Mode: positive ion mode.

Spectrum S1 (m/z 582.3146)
104.1069:0.897 [C5H14NO+] 125.0005:0.096 146.9817:0.086 [C2H5NaO4P+] 184.0736:1.000 185.0791:0.136 297.1221:0.071 399.2502:0.068 489.9487:0.056 523.2414:0.518 524.2525:0.108 [C25H42NaO8P+•] 566.3262:0.904 567.3265:0.196 568.3405:0.200 582.3198:0.728 [C28H50NNaO8P+ (precursor)]
Assignment: Best ion formula, uncertain: C28H50NNaO8P+. This ion alone may not settle the call. tR 348 s.

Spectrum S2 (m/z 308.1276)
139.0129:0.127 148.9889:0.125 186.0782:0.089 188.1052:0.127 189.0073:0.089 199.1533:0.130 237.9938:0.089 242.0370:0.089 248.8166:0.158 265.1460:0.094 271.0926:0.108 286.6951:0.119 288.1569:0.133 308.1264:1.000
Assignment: Best ion formula, uncertain: C17H19NNaO3+. This ion alone may not settle the call. tR 348 s.

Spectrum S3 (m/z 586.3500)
86.0963:0.049 [C5H12N+] 95.0903:0.040 104.1091:0.109 105.1123:0.075 125.0017:0.092 184.0728:1.000 [C9H12O4+•] 566.3249:0.244 567.3314:0.104 [C30H50NO7P+•] 568.3393:0.222 [C30H51NO7P+ (H2O lost)] 569.3434:0.089 583.3135:0.054 583.3632:0.039 584.3198:0.077 586.3548:0.133 [C30H53NO8P+ (precursor)]
Assignment: Tentatively the lipid PC 22:4 (C30H52NO8P, [M+H]+). This scan alone may not settle the call. tR 354 s.

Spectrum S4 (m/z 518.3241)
86.0985:0.041 124.9999:0.113 [C2H6O4P+] 146.9811:0.058 184.0753:1.000 [C5H15NO4P+] 185.0842:0.034 270.8767:0.046 356.0878:0.043 395.2196:0.047 [C18H36O7P+] 401.2899:0.035 424.0709:0.035 431.7479:0.034 435.3075:0.036 516.3021:0.080 518.3273:0.367 [C26H49NO7P+ (precursor)]
Assignment: Tentatively the lipid LPC 18:3 (C26H48NO7P, [M+H]+). tR 390 s.

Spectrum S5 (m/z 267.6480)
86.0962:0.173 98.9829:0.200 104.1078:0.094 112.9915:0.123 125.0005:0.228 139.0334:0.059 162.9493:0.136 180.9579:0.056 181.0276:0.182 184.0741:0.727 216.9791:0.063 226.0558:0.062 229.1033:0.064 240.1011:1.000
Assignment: No formula scored well. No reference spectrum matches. tR 427 s.

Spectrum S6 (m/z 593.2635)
184.8112:0.063 307.2309:0.128 [C22H29N+•] 308.1261:1.000 [C17H19NNaO3+] 309.1454:0.155 325.1567:0.071 326.1421:0.114 [C19H20NO4+] 342.1380:0.067 361.1661:0.134 368.8224:0.073 381.8331:0.069 388.0964:0.064 [C24H15NNaO3+] 415.2013:0.066 431.1777:0.073 528.8342:0.063
Assignment: The ion is C34H38N2NaO6+. This scan alone may not settle the call. tR 346 s.

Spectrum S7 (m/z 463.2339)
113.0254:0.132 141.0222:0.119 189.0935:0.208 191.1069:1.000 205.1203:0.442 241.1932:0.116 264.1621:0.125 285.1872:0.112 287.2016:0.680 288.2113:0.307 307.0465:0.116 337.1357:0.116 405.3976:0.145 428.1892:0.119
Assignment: Best ion formula, uncertain: C25H35O8+. This scan alone may not settle the call. tR 378 s.

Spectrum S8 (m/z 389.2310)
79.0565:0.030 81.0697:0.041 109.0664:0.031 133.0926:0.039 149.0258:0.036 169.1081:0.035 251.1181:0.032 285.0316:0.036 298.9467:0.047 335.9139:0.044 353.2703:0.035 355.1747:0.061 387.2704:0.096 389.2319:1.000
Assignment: Best ion formula, uncertain: C21H34NaO5+. This scan alone may not settle the call. tR 404 s.

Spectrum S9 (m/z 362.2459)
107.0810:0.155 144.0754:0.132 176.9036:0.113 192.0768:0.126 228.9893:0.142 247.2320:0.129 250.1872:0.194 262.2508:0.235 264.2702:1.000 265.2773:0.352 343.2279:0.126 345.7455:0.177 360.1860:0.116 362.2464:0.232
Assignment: Tentatively the lipid SPBP 18:1;O2 (C18H38NO5P, [M+H-H2O]+). tR 381 s.

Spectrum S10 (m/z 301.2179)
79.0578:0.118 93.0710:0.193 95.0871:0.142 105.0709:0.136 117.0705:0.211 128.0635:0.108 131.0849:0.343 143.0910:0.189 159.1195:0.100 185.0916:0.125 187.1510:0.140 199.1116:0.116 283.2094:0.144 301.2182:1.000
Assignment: The ion is C20H29O2+. tR 374 s.

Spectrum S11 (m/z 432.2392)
81.0391:0.117 119.0866:1.000 [C9H11+] 120.0931:0.131 [C9H12+•] 133.0638:0.233 135.0799:0.348 136.0838:0.148 139.0327:0.109 196.0105:0.109 230.2471:0.095 281.1305:0.102 288.9528:0.098 342.1691:0.119 369.4178:0.088 415.2129:0.381 [C24H31O6+ (NH3 lost)]
Assignment: Best ion formula, uncertain: C24H34NO6+. tR 374 s.

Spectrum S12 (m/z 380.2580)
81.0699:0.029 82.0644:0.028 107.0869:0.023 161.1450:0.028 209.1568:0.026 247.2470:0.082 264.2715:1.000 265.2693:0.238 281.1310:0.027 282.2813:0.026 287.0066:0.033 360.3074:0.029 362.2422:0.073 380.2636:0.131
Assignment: The ion is C18H39NO5P+. Much of the strong signal is not assigned to this ion. tR 382 s.

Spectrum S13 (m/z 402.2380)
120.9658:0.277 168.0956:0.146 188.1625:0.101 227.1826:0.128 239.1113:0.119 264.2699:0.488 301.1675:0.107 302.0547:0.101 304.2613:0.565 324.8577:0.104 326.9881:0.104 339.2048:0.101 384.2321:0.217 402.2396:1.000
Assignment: Tentatively the lipid SPBP 18:1;O2 (C18H38NO5P, [M+Na]+). tR 381 s.

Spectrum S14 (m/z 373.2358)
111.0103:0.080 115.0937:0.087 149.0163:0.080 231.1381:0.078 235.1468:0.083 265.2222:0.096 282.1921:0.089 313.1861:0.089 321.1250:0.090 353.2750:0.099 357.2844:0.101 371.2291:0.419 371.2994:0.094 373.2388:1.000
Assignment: Best ion formula, uncertain: C21H34NaO4+. This scan alone may not settle the call. tR 402 s.

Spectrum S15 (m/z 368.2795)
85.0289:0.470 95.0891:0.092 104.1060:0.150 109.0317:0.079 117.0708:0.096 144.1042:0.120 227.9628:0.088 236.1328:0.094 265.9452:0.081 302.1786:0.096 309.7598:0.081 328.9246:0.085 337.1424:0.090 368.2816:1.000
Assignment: Best ion formula, uncertain: C21H38NO4+. tR 348 s.

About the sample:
Species: Homo sapiens
Instrument: maXis 4G
Preparation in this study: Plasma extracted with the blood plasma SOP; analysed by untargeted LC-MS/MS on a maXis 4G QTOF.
Clinical group: healthy
Material: blood plasma
Study: Nobel twin study blood plasma
